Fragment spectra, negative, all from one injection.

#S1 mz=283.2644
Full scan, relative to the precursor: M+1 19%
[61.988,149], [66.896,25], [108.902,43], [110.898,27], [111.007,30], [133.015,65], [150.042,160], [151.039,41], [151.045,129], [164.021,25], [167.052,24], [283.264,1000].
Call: Ion formula probably C18H35O2-. RT = 5.3 min Energy setting: 35.

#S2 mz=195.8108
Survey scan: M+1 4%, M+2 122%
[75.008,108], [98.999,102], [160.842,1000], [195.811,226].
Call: Reads as inorganic or metal-containing ion. A better scan would help confirm this. Confidence 0.78. RT = 5.3 min Energy setting: 35.

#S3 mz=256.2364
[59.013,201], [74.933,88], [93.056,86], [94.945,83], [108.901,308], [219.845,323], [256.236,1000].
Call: Composition C16H31O2-; not identified further. The selected precursor is its M+1 isotope peak. The spectrum may be mixed. RT = 5.3 min Energy setting: 35.

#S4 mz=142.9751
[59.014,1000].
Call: Ion formula probably C2H4ClO5-. Another ion of the same compound would help confirm this. Confidence 0.81. The spectrum may be mixed. RT = 5.3 min Energy setting: 35.

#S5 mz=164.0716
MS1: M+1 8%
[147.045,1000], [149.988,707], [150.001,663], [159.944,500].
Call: Composition C9H10NO2-; not identified further. Some main peaks are unassigned, so the spectrum may be mixed. RT = 5.2 min Energy setting: 35.

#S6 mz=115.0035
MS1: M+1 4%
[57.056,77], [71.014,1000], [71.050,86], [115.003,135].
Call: Ion C4H3O4-, likely [M-H]- of C4H4O4; structure open. Confidence 0.87. RT = 5.3 min Energy setting: 35.
Fragment ions: m/z 115.003 precursor; m/z 71.014 C3H3O2- (loss of CO2)
Chance of each structure for C4H4O4 [M-H]-: Fumaric acid, O=C(O)C=CC(=O)O 0.32; 2-oxooxetane-3-carboxylic acid, O=C(O)C1COC1=O 0.06; 2-methyl-3-oxooxirane-2-carboxylic acid, CC1(C(=O)O)OC1=O 0.04; none of these 0.58

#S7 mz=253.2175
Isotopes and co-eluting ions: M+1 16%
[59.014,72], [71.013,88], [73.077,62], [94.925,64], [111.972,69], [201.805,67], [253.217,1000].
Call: Ion formula probably C16H29O2-. RT = 5.3 min Energy setting: 35.

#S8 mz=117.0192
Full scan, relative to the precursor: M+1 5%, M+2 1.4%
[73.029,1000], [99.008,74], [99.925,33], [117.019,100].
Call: Likely Succinic acid, O=C(O)CCC(=O)O (C4H6O4, [M-H]-). Confidence 0.78. RT = 5.3 min Energy setting: 35.
Fragment ions: m/z 117.019 precursor; m/z 99.008 C4H3O3- (loss of H2O); m/z 73.029 C3H5O2- (loss of CO2)
Chance of each structure for C4H6O4 [M-H]-: Succinic acid, O=C(O)CCC(=O)O 0.78; none of these 0.22

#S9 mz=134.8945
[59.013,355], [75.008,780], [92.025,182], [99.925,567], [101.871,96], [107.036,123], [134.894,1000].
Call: Not annotated. The spectrum may be mixed. RT = 5.2 min Energy setting: 35.

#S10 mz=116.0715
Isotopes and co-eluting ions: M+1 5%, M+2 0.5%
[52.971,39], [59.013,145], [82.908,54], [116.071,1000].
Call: Ion C5H10NO2-, likely [M-H]- of C5H11NO2; structure open. Confidence 0.89. RT = 5.4 min Energy setting: 35.
Fragment ions: m/z 116.071 precursor; m/z 59.013 C2H3O2- (loss of C3H7N)

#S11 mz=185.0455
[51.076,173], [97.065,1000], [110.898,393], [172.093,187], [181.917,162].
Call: Ion C8H9O5-, likely [M-H]- of C8H10O5; structure open. Confidence 0.73. The spectrum may be mixed. RT = 5.2 min Energy setting: 35.
Fragment ions: m/z 97.065 C6H9O- (loss of C2O4)

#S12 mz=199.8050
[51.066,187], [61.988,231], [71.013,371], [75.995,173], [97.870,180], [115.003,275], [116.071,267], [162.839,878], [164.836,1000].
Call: Unknown. The spectrum may be mixed. RT = 5.3 min Energy setting: 35.

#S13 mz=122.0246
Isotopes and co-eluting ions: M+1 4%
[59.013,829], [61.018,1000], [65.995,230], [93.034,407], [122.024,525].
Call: Ion formula probably C6H4NO2-. A better scan would help confirm this. RT = 5.3 min Energy setting: 35.

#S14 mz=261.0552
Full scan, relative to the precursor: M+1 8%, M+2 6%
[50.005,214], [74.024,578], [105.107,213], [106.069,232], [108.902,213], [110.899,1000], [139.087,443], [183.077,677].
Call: Ion C9H13N2O5S-, likely [M-H]- of C9H14N2O5S; structure open. RT = 5.3 min Energy setting: 35.

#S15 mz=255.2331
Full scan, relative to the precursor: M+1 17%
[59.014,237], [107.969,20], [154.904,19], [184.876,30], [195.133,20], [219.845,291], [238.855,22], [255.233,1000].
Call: Ion C16H31O2-, likely [M-H]- of C16H32O2; structure open. RT = 5.2 min Energy setting: 35.

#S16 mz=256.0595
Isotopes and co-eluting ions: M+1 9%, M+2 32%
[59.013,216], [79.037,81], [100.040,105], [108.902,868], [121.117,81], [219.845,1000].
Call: Reads as inorganic or metal-containing ion. Confidence 0.80. RT = 5.2 min Energy setting: 35.

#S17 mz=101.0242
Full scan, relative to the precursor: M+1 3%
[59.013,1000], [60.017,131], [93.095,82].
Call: Ion formula probably C4H5O3-. Confidence 0.89. RT = 5.2 min Energy setting: 35.
Fragment ions: m/z 59.013 C2H3O2- (loss of C2H2O)

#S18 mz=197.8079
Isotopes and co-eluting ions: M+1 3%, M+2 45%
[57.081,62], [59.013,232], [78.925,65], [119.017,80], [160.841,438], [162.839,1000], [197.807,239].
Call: Reads as inorganic or metal-containing ion. Confidence 0.80. RT = 5.3 min Energy setting: 35.

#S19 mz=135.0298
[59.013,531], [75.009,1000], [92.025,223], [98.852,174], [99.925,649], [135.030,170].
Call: Ion formula probably C4H7O5-. Confidence 0.81. The spectrum may be mixed. RT = 5.3 min Energy setting: 35.
Fragment ions: m/z 135.030 precursor; m/z 75.009 C2H3O3- (loss of C2H4O2); m/z 59.013 C2H3O2- (loss of C2H4O3)

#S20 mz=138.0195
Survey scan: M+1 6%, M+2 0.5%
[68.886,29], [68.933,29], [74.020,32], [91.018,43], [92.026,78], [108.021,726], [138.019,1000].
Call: Ion C6H4NO3-, likely [M-H]- of C6H5NO3; structure open. RT = 5.3 min Energy setting: 35.

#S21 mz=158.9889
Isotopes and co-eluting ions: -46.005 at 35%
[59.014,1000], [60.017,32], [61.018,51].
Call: Ranked ion formulas (unconfirmed): C3H8ClO3S- 0.10. RT = 5.3 min Energy setting: 35.

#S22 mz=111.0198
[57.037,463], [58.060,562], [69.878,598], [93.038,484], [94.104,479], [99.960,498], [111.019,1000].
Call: Ion formula probably C4H3N2O2-. A better scan would help confirm this. Some main peaks are unassigned, so the spectrum may be mixed. The spectrum may be mixed. RT = 5.2 min Energy setting: 35.

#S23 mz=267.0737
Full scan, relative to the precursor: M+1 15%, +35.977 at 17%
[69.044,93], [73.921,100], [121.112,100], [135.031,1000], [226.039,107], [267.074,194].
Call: Ion C10H11N4O5-, likely [M-H]- of C10H12N4O5; structure open. Confidence 0.84. RT = 5.3 min Energy setting: 35.
Fragment ions: m/z 267.074 precursor; m/z 135.031 C5H3N4O- (loss of C5H8O4)
Chance of each structure for C10H12N4O5 [M-H]-: Inosine, O=c1nc[nH]c2c1ncn2C1OC(CO)C(O)C1O 0.32; Allopurinol riboside, OCC1OC(n2ncc3c(O)ncnc32)C(O)C1O 0.15; O=c1ncn(C2OC(CO)C(O)C2O)c2nc[nH]c12 0.03; none of these 0.50

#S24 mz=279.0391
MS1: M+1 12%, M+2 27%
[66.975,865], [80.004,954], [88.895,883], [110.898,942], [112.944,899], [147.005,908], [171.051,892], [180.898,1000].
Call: Reads as inorganic or metal-containing ion. Confidence 0.65. RT = 5.3 min Energy setting: 35.

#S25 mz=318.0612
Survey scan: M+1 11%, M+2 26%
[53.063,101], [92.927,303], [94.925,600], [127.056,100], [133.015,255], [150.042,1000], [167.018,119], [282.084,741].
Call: Likely Guanosine, Nc1nc2c(ncn2C2OC(CO)C(O)C2O)c(=O)[nH]1 (C10H13N5O5, [M+Cl]-). Confidence 0.83. RT = 5.3 min Energy setting: 35.
Fragment ions: m/z 282.084 C10H12N5O5- (loss of HCl); m/z 150.042 C5H4N5O- (loss of C5H9ClO4)
Chance of each structure for C10H13N5O5 [M+Cl]-: Guanosine, Nc1nc2c(ncn2C2OC(CO)C(O)C2O)c(=O)[nH]1 0.83; none of these 0.17

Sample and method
Organism or sample type: Vibrio cholerae
Acquired on: Thermo Fusion Orbitrap
Strain: N16961 background
Material: bacterial cells
Method: hilic neg
This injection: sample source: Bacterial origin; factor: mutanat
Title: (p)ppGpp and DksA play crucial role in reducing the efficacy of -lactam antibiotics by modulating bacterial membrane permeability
